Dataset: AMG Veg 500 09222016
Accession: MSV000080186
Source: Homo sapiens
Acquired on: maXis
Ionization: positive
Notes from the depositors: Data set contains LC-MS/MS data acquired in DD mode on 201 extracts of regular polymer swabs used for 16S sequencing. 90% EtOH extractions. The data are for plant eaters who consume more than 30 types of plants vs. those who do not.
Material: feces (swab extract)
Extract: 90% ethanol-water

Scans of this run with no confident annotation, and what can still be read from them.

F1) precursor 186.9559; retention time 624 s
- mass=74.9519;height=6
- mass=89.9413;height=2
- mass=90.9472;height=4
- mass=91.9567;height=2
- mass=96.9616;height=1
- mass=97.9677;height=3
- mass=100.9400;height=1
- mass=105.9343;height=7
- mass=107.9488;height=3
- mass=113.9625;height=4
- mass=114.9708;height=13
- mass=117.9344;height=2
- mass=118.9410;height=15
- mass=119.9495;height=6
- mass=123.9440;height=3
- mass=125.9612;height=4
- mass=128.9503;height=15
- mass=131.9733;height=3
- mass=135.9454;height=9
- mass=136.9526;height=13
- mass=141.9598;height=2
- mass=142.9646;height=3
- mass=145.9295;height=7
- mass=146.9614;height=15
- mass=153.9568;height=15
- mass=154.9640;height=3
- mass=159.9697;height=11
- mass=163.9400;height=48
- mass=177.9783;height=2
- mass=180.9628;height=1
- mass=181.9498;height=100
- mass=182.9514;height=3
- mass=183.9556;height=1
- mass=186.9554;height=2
Reads as inorganic or metal-containing ion.

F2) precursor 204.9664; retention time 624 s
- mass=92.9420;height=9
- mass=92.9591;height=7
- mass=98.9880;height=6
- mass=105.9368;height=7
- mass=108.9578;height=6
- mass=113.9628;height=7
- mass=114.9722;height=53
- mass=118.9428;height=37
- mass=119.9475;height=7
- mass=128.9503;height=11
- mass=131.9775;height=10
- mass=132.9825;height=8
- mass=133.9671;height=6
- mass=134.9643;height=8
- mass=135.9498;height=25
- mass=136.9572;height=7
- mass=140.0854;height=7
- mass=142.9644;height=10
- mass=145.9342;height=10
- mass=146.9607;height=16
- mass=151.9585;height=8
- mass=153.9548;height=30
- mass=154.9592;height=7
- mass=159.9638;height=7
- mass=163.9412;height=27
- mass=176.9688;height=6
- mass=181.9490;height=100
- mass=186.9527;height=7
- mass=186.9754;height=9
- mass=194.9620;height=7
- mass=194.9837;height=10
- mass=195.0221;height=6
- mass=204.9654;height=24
Reads as inorganic or metal-containing ion.

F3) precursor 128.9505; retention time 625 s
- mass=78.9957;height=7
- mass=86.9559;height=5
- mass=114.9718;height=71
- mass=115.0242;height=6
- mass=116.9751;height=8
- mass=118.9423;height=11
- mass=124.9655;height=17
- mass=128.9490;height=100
Probably not a sample metabolite as such: iron adduct ion, FeC2H3NO2+.

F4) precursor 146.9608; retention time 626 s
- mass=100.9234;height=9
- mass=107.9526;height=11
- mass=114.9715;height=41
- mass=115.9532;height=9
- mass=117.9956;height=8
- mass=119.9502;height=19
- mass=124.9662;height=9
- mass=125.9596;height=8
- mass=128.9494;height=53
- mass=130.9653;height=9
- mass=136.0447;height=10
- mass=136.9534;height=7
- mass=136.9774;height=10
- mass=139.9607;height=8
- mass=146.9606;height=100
Reads as inorganic or metal-containing ion.

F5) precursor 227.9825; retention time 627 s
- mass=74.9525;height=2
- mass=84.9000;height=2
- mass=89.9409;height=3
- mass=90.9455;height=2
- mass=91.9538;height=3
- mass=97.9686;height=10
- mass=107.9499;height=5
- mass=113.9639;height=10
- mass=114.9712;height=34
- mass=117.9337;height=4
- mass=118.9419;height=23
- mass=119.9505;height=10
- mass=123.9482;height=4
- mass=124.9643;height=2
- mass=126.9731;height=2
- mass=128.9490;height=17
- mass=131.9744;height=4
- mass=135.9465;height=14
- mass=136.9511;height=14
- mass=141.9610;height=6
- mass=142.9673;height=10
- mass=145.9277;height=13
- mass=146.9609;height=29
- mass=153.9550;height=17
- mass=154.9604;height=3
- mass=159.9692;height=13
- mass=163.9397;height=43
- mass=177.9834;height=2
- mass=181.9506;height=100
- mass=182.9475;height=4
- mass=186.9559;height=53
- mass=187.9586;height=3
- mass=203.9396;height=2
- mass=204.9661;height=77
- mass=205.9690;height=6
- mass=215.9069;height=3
Reads as inorganic or metal-containing ion.

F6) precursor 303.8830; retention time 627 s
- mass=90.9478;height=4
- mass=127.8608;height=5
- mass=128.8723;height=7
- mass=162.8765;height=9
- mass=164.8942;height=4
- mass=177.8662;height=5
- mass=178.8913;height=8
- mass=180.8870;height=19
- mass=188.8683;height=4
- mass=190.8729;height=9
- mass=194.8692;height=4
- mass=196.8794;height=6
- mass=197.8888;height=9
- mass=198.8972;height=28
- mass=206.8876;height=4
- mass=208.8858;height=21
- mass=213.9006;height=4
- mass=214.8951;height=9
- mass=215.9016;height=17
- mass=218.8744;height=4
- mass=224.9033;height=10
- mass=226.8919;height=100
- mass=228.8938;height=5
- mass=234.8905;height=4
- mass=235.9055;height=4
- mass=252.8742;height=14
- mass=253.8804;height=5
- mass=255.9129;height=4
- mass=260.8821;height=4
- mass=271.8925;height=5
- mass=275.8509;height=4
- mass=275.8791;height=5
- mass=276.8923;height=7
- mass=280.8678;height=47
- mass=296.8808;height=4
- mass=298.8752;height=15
Reads as inorganic or metal-containing ion.

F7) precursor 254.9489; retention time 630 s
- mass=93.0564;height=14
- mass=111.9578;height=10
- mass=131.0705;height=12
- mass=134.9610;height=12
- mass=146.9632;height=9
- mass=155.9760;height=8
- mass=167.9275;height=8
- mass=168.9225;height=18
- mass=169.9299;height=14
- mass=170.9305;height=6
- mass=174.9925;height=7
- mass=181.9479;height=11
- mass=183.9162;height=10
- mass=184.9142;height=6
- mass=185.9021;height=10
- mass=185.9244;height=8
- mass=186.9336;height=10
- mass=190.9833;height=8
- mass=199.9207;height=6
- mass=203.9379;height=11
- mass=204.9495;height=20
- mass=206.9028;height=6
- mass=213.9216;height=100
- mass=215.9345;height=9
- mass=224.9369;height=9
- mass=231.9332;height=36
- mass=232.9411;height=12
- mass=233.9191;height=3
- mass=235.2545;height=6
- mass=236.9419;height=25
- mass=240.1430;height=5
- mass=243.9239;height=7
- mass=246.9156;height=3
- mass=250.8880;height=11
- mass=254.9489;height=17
Tentative composition C7H6Cl3N2O2+. A better scan would help confirm this.

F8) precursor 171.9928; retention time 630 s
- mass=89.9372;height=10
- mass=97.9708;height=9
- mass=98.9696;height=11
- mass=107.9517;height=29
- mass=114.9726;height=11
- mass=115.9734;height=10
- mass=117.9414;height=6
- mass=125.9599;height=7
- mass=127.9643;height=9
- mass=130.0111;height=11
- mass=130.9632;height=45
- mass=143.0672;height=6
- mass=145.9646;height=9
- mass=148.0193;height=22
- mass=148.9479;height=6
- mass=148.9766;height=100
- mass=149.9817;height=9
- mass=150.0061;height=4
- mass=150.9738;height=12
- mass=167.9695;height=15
Reads as inorganic or metal-containing ion.

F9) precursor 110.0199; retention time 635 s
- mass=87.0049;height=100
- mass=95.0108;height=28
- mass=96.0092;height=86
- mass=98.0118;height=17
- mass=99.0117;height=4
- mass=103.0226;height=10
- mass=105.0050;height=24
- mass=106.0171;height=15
Probably not a sample metabolite as such: magnesium adduct ion, MgC2H4N3O+. A better scan would help confirm this.

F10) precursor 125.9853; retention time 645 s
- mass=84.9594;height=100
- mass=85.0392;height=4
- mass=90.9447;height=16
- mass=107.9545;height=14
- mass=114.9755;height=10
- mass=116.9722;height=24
Reads as inorganic or metal-containing ion.

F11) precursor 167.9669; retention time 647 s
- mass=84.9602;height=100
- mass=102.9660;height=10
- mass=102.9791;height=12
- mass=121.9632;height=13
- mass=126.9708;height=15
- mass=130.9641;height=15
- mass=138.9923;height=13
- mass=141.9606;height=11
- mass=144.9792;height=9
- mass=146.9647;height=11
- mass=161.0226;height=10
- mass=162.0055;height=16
Reads as inorganic or metal-containing ion.

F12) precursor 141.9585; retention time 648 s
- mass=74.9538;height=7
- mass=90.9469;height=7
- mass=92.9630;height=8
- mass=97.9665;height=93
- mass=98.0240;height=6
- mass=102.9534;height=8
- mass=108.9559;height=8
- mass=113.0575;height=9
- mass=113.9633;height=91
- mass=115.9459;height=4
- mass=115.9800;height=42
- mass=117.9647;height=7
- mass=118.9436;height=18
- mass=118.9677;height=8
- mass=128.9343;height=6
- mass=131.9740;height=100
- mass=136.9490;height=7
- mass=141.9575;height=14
Reads as inorganic or metal-containing ion.

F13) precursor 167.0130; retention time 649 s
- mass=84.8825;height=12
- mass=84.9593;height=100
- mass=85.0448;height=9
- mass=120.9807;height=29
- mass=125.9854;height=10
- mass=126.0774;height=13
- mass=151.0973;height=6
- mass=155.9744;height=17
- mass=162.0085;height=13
Reads as inorganic or metal-containing ion.

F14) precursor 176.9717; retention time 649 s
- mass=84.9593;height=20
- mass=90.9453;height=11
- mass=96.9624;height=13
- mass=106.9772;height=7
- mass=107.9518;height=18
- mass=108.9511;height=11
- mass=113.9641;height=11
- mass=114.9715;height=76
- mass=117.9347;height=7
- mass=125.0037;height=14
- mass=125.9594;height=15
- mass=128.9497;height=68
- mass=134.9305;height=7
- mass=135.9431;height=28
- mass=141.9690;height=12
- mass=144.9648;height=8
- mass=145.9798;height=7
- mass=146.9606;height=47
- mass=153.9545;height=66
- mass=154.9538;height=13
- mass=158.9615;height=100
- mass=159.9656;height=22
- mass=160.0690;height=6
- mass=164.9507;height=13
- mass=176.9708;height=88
Reads as inorganic or metal-containing ion.

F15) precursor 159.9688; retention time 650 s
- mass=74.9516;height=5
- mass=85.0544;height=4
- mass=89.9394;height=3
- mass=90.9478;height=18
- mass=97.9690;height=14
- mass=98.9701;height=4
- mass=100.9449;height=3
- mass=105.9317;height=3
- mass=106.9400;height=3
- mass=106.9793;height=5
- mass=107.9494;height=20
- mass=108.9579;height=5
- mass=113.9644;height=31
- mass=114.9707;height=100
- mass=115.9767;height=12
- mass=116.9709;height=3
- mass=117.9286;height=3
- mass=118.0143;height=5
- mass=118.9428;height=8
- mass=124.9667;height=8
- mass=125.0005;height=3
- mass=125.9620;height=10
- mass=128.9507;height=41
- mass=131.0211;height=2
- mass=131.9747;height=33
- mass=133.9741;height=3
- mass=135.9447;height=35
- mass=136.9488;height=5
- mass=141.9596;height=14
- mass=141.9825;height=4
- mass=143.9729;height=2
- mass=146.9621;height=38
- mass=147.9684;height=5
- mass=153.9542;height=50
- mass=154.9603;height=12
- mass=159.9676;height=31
Reads as inorganic or metal-containing ion.

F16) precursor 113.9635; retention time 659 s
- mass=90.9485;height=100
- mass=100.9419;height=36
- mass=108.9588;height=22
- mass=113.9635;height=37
Probably not a sample metabolite as such: iron adduct ion, FeC2H4NO+.
